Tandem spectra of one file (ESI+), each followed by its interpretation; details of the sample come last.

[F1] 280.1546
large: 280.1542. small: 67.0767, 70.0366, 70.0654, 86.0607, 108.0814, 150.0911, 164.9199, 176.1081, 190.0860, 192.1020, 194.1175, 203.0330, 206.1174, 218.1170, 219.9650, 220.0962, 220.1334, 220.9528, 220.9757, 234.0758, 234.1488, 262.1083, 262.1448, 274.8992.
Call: Neutral losses: H2O to 262.1448, CH2O2 to 234.1488, C2H4O2 to 220.1334. Tentative composition C15H22NO4+. Observed at 57 s.

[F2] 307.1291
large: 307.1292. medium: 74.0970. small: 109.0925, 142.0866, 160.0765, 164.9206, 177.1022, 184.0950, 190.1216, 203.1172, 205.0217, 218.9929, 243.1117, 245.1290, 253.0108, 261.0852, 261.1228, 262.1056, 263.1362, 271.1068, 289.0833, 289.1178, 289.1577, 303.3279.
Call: Tentative composition C15H19N2O5+. Observed at 59 s.

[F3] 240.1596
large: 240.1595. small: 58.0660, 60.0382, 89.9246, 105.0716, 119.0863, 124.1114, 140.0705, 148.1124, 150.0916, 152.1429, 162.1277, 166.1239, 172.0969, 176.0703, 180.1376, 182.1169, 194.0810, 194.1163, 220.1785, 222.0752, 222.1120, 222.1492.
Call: Neutral losses: H2O to 222.1492, C5H8 to 172.0969. Fragment formulas: 222.1492 C13H20NO2+, 172.0969 C8H14NO3+, 162.1277 C11H16N+, 150.0916 C9H12NO+, 140.0705 C7H10NO2+, 58.0660 C3H8N+. The ion is C13H22NO3+. Observed at 55 s.

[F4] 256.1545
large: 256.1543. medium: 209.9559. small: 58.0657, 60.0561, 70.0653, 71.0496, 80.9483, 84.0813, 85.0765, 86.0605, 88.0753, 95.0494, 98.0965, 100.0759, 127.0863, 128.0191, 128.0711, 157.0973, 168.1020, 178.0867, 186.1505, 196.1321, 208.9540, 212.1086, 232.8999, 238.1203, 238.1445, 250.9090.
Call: Neutral losses: H2O to 238.1445. Tentative composition C13H22NO4+. This scan alone may not settle the call. Observed at 56 s.

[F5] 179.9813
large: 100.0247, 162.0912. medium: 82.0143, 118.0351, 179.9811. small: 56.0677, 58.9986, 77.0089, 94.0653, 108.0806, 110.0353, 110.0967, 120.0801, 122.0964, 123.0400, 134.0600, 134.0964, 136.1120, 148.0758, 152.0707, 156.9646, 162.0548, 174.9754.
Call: Neutral losses: SO3 to 100.0247. Observed at 56 s.

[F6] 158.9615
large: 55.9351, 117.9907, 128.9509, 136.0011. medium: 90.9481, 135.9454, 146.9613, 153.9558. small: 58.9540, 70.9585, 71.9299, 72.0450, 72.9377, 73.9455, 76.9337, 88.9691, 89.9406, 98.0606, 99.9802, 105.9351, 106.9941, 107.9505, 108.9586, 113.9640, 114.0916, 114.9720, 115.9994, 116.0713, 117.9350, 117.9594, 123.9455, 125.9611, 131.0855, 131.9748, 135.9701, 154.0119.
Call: Likely inorganic or metal-containing ion. (p = 0.80). Observed at 61 s.

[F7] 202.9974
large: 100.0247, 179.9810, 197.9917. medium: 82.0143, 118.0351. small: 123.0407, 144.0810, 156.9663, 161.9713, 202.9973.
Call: Likely magnesium adduct ion: MgC4H7N2O4S+. (p = 0.50). Observed at 60 s.

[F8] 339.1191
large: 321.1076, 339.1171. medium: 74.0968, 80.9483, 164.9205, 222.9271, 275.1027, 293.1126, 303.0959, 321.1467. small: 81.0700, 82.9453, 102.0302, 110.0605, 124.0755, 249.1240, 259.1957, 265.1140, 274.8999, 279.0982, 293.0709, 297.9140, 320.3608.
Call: Neutral losses: C2H4O2 to 279.0982, CH2O2 + H2O to 275.1027. By mass alone: 110.0605 C6H8NO+, 81.0700 C6H9+, 74.0968 C4H12N+. Observed at 59 s.

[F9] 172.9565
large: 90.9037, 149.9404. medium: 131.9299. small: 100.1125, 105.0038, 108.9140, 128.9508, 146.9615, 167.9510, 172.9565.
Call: Likely inorganic or metal-containing ion. (p = 0.80). Observed at 60 s.

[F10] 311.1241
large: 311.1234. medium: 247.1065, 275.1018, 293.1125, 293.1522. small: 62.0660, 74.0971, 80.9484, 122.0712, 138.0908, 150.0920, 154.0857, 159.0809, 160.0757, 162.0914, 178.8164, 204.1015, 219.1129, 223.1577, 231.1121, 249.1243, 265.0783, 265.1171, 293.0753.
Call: The ion is C14H19N2O6+. This scan alone may not settle the call. Observed at 58 s.

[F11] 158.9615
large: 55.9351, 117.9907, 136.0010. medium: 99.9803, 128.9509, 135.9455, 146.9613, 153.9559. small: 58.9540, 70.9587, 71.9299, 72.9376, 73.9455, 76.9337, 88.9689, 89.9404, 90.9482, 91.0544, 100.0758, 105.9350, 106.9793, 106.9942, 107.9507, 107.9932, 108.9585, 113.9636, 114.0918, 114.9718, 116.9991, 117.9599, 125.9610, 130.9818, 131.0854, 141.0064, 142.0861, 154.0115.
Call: Likely inorganic or metal-containing ion. (p = 0.80). Observed at 54 s.

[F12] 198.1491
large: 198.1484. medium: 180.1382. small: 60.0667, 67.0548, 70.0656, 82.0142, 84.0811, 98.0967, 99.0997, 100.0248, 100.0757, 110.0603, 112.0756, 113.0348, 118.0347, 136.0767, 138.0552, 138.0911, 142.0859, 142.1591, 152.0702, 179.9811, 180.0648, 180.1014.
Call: Neutral losses: H2O to 180.1382, C4H8 to 142.0859. Tentative composition C11H20NO2+. Possibly formed in the source. Observed at 56 s.

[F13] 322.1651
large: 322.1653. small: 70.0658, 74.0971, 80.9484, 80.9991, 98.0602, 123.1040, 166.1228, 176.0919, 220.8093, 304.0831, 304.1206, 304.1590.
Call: Tentative composition C17H24NO5+. This scan alone may not settle the call. (p = 0.71). Observed at 56 s.

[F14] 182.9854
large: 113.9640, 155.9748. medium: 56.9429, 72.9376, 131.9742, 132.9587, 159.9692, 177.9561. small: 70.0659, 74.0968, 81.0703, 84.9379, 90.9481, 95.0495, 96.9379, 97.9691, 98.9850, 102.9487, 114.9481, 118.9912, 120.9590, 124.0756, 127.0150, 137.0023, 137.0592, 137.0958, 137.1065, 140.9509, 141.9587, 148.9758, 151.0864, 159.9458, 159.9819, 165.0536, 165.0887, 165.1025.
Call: Likely inorganic or metal-containing ion. (p = 0.80). Observed at 60 s.

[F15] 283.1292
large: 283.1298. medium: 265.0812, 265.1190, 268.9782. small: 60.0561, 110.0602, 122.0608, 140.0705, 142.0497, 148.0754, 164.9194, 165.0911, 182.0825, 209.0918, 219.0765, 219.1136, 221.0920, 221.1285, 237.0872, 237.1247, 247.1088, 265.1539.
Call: Neutral losses: H2O to 265.1190, 2 H2O to 247.1088, C2H6O to 237.0872, CH2O2 + H2O to 219.1136. Tentative composition C13H19N2O5+. This scan alone may not settle the call. (p = 0.71). Observed at 59 s.

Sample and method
Source given for the study: environmental samples
Instrument: Q Exactive
Method: LC-MS/MS positive mode, Q Exactive
Setting: shipboard incubation experiment
Material: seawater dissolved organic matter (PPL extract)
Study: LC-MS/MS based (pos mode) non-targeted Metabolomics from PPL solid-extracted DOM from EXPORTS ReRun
Tags: dom, EXPORTS, Marine Metabolomics
